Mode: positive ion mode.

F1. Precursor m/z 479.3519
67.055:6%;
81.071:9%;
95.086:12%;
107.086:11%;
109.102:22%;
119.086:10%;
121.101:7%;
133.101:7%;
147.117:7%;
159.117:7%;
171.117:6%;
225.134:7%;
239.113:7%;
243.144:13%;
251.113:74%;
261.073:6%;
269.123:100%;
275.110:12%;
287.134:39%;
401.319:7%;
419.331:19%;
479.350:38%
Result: Tentative composition C32H47O3+. Energy setting: 27.5.

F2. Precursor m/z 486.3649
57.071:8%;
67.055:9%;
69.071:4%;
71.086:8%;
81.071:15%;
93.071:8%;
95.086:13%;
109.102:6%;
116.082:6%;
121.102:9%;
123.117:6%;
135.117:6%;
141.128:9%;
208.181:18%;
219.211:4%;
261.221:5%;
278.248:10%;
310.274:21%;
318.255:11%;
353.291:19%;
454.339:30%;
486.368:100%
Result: Candidate ion formulas, none certain: C24H48N5O5+ 0.14. Losses from the precursor: CH4O to 454.339. Low-mass fragments fit 141.128 C9H17O+, 135.117 C10H15+, 123.117 C9H15+, 121.102 C9H13+, 116.082 C4H10N3O+, 109.102 C8H13+, 95.086 C7H11+, 69.071 C5H9+. Energy setting: 27.5.

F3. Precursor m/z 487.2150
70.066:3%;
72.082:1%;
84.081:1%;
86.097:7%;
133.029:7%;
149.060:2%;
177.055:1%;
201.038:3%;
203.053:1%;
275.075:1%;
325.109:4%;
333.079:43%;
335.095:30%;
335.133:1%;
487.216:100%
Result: Low-mass fragments fit 86.097 C5H12N+. Often a marker: 86.097 (leucine or isoleucine immonium); isomers are possible. Energy setting: 27.5.

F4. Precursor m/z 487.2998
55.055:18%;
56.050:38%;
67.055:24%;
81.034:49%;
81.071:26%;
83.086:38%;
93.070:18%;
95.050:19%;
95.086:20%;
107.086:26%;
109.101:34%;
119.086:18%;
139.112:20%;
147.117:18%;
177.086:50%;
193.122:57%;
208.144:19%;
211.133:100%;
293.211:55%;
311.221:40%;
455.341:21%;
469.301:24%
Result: Low-mass fragments fit 147.117 C11H15+, 139.112 C9H15O+, 119.086 C9H11+, 109.101 C8H13+, 107.086 C8H11+, 95.086 C7H11+, 95.050 C6H7O+, 93.070 C7H9+, 83.086 C6H11+. Energy setting: 27.5.

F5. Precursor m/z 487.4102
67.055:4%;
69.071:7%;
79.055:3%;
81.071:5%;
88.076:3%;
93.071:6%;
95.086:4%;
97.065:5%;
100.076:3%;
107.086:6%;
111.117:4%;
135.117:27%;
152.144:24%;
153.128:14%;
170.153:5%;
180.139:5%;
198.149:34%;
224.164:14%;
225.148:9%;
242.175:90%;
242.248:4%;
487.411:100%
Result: Tentative composition C27H55N2O5+. Energy setting: 27.5.
Assigned peaks: 69.071 C5H9+; 81.071 C6H9+; 93.071 C7H9+; 95.086 C7H11+; 97.065 C6H9O+; 107.086 C8H11+; 111.117 C8H15+; 135.117 C10H15+; 152.144 C10H18N+; 153.128 C10H17O+; 170.153 C10H20NO+; 180.139 C11H18NO+; 198.149 C11H20NO2+; 224.164 C13H22NO2+; 225.148 C13H21O3+; 242.175 C13H24NO3+; 242.248 C15H32NO+; 487.411 C27H55N2O5+ precursor

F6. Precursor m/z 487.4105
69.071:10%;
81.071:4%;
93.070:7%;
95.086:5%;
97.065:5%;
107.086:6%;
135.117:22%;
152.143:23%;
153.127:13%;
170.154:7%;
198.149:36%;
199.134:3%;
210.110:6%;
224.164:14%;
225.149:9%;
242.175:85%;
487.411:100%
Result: Tentative composition C27H55N2O5+. Energy setting: 27.5.
Assigned peaks: 69.071 C5H9+; 81.071 C6H9+; 93.070 C7H9+; 95.086 C7H11+; 97.065 C6H9O+; 107.086 C8H11+; 135.117 C10H15+; 152.143 C10H18N+; 153.127 C10H17O+; 170.154 C10H20NO+; 198.149 C11H20NO2+; 224.164 C13H22NO2+; 225.149 C13H21O3+; 242.175 C13H24NO3+; 487.411 C27H55N2O5+ precursor

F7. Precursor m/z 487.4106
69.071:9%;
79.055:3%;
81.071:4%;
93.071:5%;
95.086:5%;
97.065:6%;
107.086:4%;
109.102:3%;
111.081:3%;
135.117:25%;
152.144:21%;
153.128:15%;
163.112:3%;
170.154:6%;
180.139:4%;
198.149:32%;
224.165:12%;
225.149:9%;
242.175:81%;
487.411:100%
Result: Tentative composition C27H55N2O5+. Energy setting: 27.5.
Assigned peaks: 69.071 C5H9+; 81.071 C6H9+; 93.071 C7H9+; 95.086 C7H11+; 97.065 C6H9O+; 107.086 C8H11+; 135.117 C10H15+; 152.144 C10H18N+; 153.128 C10H17O+; 170.154 C10H20NO+; 180.139 C11H18NO+; 198.149 C11H20NO2+; 224.165 C13H22NO2+; 225.149 C13H21O3+; 242.175 C13H24NO3+; 487.411 C27H55N2O5+ precursor

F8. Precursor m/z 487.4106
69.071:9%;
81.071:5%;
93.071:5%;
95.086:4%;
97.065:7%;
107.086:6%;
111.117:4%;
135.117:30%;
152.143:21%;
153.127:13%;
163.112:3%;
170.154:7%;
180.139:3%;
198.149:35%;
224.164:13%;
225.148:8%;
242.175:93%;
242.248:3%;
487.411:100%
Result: Tentative composition C27H55N2O5+. Energy setting: 27.5.
Assigned peaks: 69.071 C5H9+; 81.071 C6H9+; 93.071 C7H9+; 95.086 C7H11+; 97.065 C6H9O+; 107.086 C8H11+; 111.117 C8H15+; 135.117 C10H15+; 152.143 C10H18N+; 153.127 C10H17O+; 170.154 C10H20NO+; 198.149 C11H20NO2+; 224.164 C13H22NO2+; 225.148 C13H21O3+; 242.175 C13H24NO3+; 487.411 C27H55N2O5+ precursor

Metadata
Study organism: Astragalus membranaceus
MS platform: Q Exactive
Study: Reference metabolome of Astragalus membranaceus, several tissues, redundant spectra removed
